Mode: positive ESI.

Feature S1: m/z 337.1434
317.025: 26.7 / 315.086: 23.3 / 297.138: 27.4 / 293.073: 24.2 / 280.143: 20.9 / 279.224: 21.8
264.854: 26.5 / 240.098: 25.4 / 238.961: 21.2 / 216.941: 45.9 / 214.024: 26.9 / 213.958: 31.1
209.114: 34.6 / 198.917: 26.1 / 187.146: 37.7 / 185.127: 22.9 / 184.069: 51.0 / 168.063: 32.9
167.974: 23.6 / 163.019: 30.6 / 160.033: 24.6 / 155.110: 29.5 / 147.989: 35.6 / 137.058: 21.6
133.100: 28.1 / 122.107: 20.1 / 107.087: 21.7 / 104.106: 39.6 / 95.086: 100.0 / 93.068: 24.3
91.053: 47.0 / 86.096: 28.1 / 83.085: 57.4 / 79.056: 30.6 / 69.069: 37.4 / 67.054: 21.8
By mass alone: 133.100 C10H13+, 104.106 C5H14NO+, 95.086 C7H11+, 91.053 C7H7+, 86.096 C5H12N+, 83.085 C6H11+, 69.069 C5H9+, 67.054 C5H7+. Often a marker: 104.106 (choline), 91.053 (benzyl or tropylium), 86.096 (leucine or isoleucine immonium); isomers are possible. Retention 14.6 min.

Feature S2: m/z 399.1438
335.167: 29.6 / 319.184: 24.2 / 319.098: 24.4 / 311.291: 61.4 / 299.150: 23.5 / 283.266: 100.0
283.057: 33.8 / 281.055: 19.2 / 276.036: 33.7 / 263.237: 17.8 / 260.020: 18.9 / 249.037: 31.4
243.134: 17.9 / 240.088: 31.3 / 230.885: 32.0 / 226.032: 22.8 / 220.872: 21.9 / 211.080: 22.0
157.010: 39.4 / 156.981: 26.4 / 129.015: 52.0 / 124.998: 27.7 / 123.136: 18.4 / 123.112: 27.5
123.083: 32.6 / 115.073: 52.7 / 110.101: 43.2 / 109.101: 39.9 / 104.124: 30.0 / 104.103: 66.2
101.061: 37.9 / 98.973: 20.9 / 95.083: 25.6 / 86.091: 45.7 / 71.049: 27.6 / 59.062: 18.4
Losses from the precursor: SO3 to 319.184. By mass alone: 109.101 C8H13+. Retention 14.7 min.

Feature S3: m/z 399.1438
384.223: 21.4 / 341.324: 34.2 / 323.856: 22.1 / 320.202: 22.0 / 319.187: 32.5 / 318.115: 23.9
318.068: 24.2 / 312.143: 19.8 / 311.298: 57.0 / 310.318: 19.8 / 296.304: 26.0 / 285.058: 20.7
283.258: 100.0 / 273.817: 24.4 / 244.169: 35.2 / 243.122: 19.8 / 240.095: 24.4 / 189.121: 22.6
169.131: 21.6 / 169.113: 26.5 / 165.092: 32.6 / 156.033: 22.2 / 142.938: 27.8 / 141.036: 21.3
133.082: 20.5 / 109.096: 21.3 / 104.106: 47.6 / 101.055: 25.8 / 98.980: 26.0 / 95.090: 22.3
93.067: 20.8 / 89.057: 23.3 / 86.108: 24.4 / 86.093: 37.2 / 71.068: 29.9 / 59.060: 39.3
Losses from the precursor: SO3 to 319.187. By mass alone: 104.106 C5H14NO+, 59.060 C2H7N2+. Often a marker: 104.106 (choline); isomers are possible. Retention 14.8 min.

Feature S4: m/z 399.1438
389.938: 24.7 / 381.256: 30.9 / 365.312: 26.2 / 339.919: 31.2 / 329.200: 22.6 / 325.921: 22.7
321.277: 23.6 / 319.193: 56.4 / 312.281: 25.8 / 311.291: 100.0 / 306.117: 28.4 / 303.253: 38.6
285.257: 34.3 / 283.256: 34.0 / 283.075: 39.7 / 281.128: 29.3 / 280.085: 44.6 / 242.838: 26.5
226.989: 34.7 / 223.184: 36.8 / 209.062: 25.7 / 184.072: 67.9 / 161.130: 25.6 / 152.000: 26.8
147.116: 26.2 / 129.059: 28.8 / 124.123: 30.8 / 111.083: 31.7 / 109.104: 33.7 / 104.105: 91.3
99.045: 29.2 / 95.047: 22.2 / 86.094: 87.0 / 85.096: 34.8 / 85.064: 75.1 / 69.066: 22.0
By mass alone: 147.116 C11H15+, 99.045 C5H7O2+. Retention 14.5 min.

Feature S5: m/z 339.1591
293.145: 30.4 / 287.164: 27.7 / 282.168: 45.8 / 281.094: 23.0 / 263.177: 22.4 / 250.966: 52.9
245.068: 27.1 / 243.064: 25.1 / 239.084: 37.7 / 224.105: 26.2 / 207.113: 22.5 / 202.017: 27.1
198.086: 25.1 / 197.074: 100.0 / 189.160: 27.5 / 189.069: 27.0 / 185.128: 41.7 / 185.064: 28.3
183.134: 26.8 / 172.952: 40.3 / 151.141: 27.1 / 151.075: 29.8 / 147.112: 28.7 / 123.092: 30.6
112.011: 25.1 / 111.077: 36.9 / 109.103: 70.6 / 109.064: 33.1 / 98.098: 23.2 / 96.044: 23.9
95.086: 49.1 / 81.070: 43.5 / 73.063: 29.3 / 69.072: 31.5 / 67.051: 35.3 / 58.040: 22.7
By mass alone: 147.112 C6H15N2O2+, 95.086 C7H11+, 81.070 C6H9+. Retention 14.5 min.

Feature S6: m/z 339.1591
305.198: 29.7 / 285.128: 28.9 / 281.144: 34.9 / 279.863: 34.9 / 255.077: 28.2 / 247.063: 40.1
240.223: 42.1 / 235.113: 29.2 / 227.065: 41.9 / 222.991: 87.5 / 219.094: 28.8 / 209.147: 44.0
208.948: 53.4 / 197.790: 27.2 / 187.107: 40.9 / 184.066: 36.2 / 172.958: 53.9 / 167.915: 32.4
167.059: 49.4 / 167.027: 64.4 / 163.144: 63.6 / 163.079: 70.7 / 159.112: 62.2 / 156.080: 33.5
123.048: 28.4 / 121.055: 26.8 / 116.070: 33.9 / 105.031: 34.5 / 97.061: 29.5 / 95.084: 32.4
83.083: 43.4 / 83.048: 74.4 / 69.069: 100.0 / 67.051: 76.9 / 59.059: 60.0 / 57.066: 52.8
Ion formula probably C21H23O4+. Some main peaks are unassigned, so the spectrum may be mixed. Retention 14.6 min.

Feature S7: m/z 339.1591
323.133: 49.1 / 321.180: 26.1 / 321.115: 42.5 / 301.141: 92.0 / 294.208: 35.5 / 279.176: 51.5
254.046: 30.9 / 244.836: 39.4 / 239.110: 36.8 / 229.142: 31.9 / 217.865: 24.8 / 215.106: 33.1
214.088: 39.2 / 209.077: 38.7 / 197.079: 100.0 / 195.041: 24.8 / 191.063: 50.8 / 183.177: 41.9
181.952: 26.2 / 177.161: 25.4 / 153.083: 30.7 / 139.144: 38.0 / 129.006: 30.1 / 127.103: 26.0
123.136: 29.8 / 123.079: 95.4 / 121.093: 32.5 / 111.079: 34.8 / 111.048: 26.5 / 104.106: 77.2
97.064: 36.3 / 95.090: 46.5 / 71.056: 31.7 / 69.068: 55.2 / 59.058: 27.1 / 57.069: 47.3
By mass alone: 104.106 C5H14NO+, 57.069 C4H9+. Often a marker: 104.106 (choline); isomers are possible. Retention 14.8 min.

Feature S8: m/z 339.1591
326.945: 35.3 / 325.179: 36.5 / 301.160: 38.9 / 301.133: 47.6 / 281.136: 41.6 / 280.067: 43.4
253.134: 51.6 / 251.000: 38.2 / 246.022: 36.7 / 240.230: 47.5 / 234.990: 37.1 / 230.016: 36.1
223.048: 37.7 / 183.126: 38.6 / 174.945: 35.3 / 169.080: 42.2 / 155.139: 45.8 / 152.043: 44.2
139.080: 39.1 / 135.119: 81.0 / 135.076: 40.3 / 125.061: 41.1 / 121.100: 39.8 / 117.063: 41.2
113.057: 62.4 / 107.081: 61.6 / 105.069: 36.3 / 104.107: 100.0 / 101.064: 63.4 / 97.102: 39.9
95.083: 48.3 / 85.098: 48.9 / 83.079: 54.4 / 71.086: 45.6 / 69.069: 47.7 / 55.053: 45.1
Ion formula probably C21H23O4+. Some main peaks are unassigned, so the spectrum may be mixed. Retention 14.8 min.

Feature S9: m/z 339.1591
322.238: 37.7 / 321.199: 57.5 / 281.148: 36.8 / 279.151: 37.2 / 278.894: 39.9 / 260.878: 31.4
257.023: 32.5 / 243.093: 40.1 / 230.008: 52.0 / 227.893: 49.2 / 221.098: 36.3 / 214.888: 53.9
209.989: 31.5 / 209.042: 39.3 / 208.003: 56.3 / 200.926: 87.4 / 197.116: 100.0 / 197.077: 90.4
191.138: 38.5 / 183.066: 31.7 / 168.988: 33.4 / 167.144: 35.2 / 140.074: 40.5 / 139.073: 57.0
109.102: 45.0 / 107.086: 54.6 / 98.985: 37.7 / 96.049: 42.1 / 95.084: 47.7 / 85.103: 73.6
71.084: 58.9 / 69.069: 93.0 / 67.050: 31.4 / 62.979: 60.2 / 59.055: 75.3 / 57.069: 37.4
Ion formula probably C21H23O4+. Some main peaks are unassigned, so the spectrum may be mixed. Retention 14.9 min.

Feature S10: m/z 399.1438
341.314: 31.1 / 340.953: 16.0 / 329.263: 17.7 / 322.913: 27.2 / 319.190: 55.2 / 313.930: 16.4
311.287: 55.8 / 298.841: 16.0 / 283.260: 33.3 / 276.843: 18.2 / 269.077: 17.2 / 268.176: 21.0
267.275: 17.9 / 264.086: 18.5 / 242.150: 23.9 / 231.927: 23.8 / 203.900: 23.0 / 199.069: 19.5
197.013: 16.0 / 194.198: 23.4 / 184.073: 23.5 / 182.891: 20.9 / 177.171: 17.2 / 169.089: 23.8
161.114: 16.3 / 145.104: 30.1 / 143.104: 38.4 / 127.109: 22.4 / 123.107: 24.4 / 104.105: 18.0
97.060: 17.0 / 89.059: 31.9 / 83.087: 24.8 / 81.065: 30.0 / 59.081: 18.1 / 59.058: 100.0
By mass alone: 89.059 C4H9O2+. Often a marker: 89.059 (polyethylene glycol unit); isomers are possible. Retention 14.8 min.

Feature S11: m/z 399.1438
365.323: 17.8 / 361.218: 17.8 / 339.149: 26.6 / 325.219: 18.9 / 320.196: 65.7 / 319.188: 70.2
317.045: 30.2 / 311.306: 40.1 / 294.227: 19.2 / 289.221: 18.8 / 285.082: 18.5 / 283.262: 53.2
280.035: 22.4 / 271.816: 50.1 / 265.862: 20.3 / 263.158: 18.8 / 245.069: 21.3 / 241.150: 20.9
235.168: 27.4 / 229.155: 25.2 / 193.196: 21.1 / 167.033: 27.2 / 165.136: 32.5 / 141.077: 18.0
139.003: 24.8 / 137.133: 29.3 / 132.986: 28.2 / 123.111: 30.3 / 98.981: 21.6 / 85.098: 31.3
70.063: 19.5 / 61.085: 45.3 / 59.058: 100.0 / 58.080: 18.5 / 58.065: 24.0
By mass alone: 137.133 C10H17+, 58.065 C3H8N+. Retention 14.9 min.

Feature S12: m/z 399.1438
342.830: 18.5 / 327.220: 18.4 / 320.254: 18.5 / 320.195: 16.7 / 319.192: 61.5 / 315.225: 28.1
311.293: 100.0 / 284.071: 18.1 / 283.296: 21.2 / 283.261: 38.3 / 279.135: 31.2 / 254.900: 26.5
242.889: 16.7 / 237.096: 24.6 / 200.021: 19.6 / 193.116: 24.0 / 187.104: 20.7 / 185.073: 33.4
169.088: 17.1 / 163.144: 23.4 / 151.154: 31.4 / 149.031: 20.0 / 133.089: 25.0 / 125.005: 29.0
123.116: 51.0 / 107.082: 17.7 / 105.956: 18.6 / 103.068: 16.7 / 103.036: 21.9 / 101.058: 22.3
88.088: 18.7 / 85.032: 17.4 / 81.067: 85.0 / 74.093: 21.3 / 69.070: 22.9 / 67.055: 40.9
By mass alone: 163.144 C7H19N2O2+, 123.116 C9H15+, 69.070 C5H9+, 67.055 C5H7+. Retention 14.6 min.

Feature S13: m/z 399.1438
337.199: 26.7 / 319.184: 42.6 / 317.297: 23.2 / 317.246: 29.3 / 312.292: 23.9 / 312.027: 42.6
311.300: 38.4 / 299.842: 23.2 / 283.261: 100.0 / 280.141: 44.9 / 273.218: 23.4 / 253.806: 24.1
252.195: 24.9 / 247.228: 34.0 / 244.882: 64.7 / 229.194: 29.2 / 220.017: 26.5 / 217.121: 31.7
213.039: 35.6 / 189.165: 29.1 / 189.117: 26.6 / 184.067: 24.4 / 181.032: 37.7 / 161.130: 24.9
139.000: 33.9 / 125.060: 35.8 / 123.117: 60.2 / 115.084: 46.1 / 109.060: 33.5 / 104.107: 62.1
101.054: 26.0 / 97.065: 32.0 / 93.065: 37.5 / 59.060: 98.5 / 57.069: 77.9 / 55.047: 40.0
By mass alone: 125.060 C7H9O2+, 123.117 C9H15+, 104.107 C5H14NO+, 97.065 C6H9O+, 59.060 C2H7N2+. Often a marker: 104.107 (choline); isomers are possible. Retention 14.3 min.

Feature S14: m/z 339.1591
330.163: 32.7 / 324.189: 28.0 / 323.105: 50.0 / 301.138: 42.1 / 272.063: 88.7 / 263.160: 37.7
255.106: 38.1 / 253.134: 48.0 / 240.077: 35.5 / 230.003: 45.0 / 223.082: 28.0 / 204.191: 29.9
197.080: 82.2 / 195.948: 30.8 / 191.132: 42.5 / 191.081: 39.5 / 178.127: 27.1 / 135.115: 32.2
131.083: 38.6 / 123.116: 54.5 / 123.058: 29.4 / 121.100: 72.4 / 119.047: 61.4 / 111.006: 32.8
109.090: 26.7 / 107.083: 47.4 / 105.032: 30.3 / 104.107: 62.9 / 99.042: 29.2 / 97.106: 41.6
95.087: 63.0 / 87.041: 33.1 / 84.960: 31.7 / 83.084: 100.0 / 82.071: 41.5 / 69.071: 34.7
By mass alone: 121.100 C9H13+, 104.107 C5H14NO+, 69.071 C5H9+. Often a marker: 104.107 (choline); isomers are possible. Retention 14.4 min.

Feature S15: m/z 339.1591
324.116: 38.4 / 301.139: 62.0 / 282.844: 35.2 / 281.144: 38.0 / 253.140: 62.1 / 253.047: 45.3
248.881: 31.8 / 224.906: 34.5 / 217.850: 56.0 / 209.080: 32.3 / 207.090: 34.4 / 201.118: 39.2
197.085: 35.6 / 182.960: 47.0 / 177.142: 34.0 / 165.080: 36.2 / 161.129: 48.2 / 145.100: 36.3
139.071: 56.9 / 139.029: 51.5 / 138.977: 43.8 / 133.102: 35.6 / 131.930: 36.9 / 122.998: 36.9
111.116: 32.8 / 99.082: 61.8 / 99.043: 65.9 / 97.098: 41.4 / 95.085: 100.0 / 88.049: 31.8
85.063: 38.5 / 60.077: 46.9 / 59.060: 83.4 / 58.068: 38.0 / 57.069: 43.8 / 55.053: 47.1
Ion formula probably C21H23O4+. This scan alone may not settle the call. Some main peaks are unassigned, so the spectrum may be mixed. Retention 15.0 min.

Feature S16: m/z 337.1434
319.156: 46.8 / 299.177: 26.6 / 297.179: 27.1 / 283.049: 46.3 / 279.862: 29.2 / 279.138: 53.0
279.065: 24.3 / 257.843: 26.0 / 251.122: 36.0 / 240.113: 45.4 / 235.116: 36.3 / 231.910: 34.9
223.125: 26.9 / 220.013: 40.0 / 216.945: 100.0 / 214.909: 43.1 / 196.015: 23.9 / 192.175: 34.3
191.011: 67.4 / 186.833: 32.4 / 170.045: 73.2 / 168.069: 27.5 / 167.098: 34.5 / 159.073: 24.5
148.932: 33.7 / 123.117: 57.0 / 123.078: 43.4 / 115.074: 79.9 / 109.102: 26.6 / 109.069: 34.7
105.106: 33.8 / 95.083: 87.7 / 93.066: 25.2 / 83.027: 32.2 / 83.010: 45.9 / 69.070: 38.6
By mass alone: 123.117 C9H15+, 69.070 C5H9+. Retention 14.9 min.

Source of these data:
Species: Homo sapiens
MS platform: 6520 Quadrupole Time-of-Flight LC/MS
Study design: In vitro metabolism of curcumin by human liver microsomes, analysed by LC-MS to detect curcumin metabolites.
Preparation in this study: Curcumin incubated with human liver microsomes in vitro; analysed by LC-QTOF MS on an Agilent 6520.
Material: human liver microsomes
Treatment: curcumin
Setting: in vitro incubation
Dataset: curcumin metabolite by human liver microsomes in vitro
